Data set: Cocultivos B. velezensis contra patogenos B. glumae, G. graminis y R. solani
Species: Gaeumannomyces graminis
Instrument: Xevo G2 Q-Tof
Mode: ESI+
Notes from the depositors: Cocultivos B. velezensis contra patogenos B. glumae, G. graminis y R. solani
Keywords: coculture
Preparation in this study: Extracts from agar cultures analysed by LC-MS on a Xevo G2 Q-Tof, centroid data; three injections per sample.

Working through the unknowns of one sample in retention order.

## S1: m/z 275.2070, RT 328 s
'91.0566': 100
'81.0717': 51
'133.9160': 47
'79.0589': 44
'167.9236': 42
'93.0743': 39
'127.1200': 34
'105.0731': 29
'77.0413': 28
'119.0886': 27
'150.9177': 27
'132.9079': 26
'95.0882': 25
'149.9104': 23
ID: No formula scored well. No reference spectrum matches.

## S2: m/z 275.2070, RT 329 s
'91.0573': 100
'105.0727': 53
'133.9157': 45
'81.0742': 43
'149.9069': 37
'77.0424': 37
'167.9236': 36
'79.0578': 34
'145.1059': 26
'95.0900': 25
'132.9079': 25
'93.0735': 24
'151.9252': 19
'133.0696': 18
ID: No formula scored well. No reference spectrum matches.

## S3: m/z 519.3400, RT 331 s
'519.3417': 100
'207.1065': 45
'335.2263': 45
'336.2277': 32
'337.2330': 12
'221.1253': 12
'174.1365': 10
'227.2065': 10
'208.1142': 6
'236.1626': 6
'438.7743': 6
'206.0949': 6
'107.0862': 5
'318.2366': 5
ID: Small ions: 107.0862 C8H11+. No formula scored well. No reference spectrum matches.

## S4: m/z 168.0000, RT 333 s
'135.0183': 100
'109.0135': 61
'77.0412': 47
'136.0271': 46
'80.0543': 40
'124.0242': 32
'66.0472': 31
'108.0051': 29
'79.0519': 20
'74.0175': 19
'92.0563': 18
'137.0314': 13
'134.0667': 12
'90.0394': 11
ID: No formula scored well. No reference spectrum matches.

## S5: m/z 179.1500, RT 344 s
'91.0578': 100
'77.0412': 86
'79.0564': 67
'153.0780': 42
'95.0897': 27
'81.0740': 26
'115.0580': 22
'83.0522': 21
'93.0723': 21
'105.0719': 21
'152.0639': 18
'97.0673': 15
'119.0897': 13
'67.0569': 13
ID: No formula scored well. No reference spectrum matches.

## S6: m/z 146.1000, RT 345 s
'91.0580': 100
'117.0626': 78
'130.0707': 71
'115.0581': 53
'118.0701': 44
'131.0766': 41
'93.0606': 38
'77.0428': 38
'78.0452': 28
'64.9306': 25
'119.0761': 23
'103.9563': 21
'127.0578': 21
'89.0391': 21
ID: Losses from the precursor: CH5N to 115.0581. No formula scored well. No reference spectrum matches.

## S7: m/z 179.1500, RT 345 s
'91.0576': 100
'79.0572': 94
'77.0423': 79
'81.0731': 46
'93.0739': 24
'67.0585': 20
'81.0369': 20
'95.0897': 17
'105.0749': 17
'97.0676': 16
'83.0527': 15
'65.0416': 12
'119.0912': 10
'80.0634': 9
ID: No formula scored well. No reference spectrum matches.

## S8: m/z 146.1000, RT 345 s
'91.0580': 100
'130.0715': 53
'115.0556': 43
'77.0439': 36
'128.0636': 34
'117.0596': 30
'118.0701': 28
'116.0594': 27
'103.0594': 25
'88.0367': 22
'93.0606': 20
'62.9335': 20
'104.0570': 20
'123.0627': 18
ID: No formula scored well. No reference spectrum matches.

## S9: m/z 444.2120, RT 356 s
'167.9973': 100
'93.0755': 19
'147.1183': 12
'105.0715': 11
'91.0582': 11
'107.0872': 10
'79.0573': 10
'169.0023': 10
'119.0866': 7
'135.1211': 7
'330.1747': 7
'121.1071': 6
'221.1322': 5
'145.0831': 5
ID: Small ions: 147.1183 C11H15+, 119.0866 C9H11+. No formula scored well. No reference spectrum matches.

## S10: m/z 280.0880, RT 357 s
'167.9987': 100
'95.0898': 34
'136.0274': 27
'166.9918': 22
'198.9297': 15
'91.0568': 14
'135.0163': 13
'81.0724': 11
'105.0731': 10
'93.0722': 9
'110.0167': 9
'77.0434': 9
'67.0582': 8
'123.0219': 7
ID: No formula scored well. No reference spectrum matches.

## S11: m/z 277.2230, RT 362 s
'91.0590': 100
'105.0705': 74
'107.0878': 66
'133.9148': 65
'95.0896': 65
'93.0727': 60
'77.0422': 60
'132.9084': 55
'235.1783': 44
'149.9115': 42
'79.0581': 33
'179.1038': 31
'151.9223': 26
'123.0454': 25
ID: No formula scored well. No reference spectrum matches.

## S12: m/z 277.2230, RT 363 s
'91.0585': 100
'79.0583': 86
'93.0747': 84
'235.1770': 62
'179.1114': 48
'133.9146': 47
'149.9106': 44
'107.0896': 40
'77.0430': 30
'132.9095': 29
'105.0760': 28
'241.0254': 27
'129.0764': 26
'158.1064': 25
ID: No formula scored well. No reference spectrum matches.

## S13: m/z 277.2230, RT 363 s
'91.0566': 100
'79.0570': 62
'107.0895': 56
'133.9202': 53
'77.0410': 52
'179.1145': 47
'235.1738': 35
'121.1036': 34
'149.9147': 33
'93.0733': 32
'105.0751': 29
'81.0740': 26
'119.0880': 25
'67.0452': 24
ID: No formula scored well. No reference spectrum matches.

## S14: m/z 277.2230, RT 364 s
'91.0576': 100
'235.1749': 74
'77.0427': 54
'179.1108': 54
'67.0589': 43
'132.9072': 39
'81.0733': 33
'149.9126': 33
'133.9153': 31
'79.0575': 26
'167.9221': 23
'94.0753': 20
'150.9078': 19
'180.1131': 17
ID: Losses from the precursor: C3H6 to 235.1749. No formula scored well. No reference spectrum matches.

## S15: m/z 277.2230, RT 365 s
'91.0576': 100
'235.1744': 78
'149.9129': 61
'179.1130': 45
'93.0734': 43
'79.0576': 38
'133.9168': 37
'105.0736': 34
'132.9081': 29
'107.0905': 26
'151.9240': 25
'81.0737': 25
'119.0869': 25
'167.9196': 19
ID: Losses from the precursor: C3H6 to 235.1744. No formula scored well. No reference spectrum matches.

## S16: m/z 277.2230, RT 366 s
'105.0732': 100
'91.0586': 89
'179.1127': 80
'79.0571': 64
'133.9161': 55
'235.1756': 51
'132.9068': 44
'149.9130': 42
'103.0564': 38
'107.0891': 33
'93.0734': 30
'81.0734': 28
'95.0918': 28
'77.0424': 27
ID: Losses from the precursor: C3H6 to 235.1756. No formula scored well. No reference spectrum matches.

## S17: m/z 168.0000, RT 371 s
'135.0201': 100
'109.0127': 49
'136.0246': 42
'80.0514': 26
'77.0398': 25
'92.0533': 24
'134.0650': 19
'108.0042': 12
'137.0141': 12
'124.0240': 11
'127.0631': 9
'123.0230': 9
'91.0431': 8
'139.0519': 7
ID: No formula scored well. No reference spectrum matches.

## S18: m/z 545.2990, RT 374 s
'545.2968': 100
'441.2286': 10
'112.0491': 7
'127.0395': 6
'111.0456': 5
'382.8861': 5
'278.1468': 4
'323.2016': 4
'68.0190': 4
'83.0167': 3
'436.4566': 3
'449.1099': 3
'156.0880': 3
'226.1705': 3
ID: Small ions: 111.0456 C6H7O2+. No formula scored well. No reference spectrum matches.

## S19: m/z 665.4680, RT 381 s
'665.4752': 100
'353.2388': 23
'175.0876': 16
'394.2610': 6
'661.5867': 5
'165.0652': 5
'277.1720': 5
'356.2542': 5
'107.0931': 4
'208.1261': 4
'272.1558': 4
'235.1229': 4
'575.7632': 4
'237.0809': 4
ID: No formula scored well. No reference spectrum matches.

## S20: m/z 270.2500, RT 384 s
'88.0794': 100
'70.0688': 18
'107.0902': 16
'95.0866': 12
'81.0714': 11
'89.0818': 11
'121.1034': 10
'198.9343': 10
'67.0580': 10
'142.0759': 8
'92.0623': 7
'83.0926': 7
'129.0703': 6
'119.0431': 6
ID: No formula scored well. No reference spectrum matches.

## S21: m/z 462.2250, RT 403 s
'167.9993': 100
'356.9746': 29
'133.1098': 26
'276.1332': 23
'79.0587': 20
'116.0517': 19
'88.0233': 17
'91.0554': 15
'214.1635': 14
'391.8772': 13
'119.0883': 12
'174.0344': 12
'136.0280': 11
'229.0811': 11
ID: Small ions: 91.0554 C7H7+. No formula scored well. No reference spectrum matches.

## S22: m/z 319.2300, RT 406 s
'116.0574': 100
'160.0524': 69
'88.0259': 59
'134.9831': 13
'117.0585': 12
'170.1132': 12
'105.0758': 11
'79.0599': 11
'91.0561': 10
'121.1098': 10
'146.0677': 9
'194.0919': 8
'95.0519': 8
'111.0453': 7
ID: Small ions: 111.0453 C6H7O2+. No formula scored well. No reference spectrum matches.

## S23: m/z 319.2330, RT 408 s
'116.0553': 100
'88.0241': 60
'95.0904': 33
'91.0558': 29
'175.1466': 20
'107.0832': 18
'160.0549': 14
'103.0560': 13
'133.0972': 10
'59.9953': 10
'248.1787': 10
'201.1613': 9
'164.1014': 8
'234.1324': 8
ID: No formula scored well. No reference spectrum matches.

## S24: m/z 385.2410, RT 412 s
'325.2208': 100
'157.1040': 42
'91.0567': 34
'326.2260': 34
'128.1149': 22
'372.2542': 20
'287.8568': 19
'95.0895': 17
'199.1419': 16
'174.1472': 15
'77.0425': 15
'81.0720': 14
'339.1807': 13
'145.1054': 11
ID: Tentative composition C24H33O4+. Much of the strong signal is not assigned to this ion.

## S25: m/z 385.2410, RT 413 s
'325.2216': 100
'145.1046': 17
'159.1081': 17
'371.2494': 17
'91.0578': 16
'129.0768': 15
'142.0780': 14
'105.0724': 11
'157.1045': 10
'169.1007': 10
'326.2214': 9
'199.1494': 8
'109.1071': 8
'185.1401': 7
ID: Tentative composition C24H33O4+. Much of the strong signal is not assigned to this ion.

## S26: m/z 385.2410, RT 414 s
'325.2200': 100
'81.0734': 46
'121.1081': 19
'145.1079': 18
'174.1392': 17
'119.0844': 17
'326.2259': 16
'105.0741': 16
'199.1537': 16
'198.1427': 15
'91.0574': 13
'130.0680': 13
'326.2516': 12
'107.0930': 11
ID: Tentative composition C24H33O4+. Much of the strong signal is not assigned to this ion.

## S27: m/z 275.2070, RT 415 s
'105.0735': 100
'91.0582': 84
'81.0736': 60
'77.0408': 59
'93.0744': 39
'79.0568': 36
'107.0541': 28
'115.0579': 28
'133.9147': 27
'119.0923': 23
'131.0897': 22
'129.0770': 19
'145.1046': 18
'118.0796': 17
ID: No formula scored well. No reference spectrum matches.

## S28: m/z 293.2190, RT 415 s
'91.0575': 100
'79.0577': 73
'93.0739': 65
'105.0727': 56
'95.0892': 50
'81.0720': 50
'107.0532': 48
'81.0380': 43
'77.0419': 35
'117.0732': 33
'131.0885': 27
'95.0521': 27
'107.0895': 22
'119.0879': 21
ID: No formula scored well. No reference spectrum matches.

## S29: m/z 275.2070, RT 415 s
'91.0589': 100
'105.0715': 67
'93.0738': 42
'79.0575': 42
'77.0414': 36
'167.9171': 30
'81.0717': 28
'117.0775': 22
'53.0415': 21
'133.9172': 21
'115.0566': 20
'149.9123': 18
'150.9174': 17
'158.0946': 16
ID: No formula scored well. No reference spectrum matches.
